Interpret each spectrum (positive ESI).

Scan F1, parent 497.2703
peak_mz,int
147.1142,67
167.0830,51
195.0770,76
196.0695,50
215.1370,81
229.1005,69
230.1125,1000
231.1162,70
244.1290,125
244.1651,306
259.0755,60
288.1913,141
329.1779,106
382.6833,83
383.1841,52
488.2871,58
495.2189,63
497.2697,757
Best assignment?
Ion C22H37N6O7+, likely [M+H]+ of C22H36N6O7; structure open. tR 126 s.
Ranked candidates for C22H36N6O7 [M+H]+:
CCC(C)C(NC(=O)C1CCCN1C(=O)CN)C(=O)N1CCCC1C(=O)NC(CC(N)=O)C(=O)O, p=0.16
CCC(C)C(NC(=O)CNC(=O)C1CCCN1)C(=O)N1CCCC1C(=O)NC(CC(N)=O)C(=O)O (in silico), p=0.05
CC(NC(=O)C1CCCN1C(=O)C(N)C(C)C)C(=O)N1CCCC1C(=O)NC(CC(N)=O)C(=O)O (in silico), p=0.03
other, p=0.76
Annotated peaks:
497.2697 C22H37N6O7+ precursor
288.1913 C13H26N3O4+
244.1651 C11H22N3O3+
244.1290 C10H18N3O4+
230.1125 C9H16N3O4+
195.0770 C9H11N2O3+
167.0830 C8H11N2O2+
147.1142 C6H15N2O2+

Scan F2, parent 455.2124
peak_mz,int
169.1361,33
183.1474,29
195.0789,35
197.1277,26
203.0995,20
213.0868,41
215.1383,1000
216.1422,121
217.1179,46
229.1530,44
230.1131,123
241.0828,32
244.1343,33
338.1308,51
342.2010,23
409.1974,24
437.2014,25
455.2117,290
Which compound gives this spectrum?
Ion C20H31N4O8+, likely [M+H]+ of C20H30N4O8; structure open. tR 130 s.
Ranked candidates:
CC(C)C(NC(=O)C1CCCN1C(=O)C(CCC(=O)O)NC(=O)C1CCC(=O)N1)C(=O)O as [M+H]+ (in silico), p=0.16
CC(C)C(NC(=O)C1CCCN1C(=O)C(CCC(=O)O)NC(=O)C(N)CCC(=O)O)C(=O)O as [M+H-H2O]+ (in silico), p=0.03
other, p=0.81
Annotated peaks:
455.2117 C20H31N4O8+ precursor
338.1308 C15H20N3O6+
230.1131 C9H16N3O4+
229.1530 C11H21N2O3+
217.1179 C9H17N2O4+
215.1383 C10H19N2O3+
213.0868 C9H13N2O4+

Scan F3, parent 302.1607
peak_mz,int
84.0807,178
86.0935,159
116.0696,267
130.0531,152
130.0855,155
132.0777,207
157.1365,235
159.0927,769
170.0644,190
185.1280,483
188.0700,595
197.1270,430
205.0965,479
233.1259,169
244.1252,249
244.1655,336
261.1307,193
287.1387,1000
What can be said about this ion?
By mass alone: 116.0696 C5H10NO2+, 84.0807 C5H10N+. tR 132 s.

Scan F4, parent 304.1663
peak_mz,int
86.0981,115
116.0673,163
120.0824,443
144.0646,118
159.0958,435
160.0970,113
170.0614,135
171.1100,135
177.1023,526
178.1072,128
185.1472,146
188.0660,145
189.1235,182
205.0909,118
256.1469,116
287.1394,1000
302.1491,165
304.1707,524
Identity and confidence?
Formula candidates: C16H22N3O3+ 0.52; C13H26N3O3S+ 0.43. The first would be C16H21N3O3 as [M+H]+. Assuming C16H22N3O3+: main product ions: 287.1394 C16H19N2O3+, 256.1469 C15H18N3O+, 189.1235 C8H17N2O3+, 177.1023 C10H13N2O+, 170.0614 C11H8NO+, 144.0646 C6H10NO3+, 120.0824 C8H10N+, 86.0981 C5H12N+. Mass differences fit NH3 to 287.1394. tR 134 s.

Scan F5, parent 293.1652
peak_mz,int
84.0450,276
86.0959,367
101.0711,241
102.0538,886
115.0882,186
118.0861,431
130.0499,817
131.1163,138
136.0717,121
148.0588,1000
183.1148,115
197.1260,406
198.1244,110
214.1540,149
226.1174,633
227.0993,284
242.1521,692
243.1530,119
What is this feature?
By mass alone: 118.0861 C5H12NO2+, 115.0882 C5H11N2O+, 102.0538 C4H8NO2+, 101.0711 C4H9N2O+, 86.0959 C5H12N+, 84.0450 C4H6NO+. tR 140 s.

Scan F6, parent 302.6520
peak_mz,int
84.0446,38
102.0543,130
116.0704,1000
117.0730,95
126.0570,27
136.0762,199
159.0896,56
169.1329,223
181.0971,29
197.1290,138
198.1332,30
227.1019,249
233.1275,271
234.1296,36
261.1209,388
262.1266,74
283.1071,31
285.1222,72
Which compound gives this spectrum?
By mass alone: 102.0543 C4H8NO2+. tR 143 s.

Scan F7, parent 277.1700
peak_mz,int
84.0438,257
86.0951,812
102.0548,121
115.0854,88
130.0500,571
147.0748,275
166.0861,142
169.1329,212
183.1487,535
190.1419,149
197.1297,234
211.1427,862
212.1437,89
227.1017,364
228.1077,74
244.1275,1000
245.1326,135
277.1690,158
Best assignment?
By mass alone: 115.0854 C5H11N2O+, 102.0548 C4H8NO2+, 86.0951 C5H12N+. tR 143 s.

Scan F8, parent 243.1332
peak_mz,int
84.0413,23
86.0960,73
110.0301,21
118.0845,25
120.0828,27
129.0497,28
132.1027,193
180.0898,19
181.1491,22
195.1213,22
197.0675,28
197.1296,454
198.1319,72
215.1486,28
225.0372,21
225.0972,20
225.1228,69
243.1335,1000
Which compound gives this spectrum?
Tentatively Pyroglutamylleucine, CC(C)CC(NC(=O)C1CCC(=O)N1)C(=O)O or a related isomer (C11H18N2O4, [M+H]+). Class: Carboxylic acids and derivatives. tR 144 s.
Ranked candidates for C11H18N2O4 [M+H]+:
Pyroglutamylleucine, CC(C)CC(NC(=O)C1CCC(=O)N1)C(=O)O, p=0.43
PyroglutamylIsoleucine, CCC(C)C(NC(=O)C1CCC(=O)N1)C(=O)O, p=0.09
other, p=0.48
Annotated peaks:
243.1335 C11H19N2O4+ precursor
225.1228 C11H17N2O3+ (H2O lost)
197.1296 C10H17N2O2+ (CH2O2 lost)
132.1027 C6H14NO2+
118.0845 C5H12NO2+
86.0960 C5H12N+

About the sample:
Sample origin: Staphylococcus hominis
MS platform: maXis
Sample metadata: material: bacterial culture supernatant extract; extract: methanol; medium: Tryptic Soy Broth; setting: healthy human skin isolate
Data set: Staphylococcus healthy skin isolates
